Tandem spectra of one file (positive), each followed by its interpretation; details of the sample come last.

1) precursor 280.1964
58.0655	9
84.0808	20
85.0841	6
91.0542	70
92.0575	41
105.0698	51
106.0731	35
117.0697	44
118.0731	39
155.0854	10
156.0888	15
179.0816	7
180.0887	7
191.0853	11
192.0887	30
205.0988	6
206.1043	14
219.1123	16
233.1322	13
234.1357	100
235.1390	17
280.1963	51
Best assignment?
Tentative composition C20H24N+. The selected precursor is its M+2 isotope peak. Observed at 183 s.

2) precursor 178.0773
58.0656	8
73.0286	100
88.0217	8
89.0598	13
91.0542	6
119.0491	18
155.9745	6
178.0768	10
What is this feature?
No confident match or formula. Observed at 184 s.

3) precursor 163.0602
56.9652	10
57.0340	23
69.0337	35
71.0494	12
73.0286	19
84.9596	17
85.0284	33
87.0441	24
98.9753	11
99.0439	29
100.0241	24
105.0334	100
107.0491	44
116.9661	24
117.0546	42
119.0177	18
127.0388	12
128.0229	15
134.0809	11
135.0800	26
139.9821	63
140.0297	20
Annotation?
Tentative composition C6H11O5+. Some main peaks are unassigned, so the spectrum may be mixed. Observed at 191 s.

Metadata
Acquired on: Q Exactive
Preparation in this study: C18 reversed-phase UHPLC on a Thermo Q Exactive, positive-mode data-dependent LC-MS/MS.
Material: standard mix
Method: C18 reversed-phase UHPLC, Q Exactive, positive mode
Run type: standard
Data set: EMP 500 Metabolomics
MassIVE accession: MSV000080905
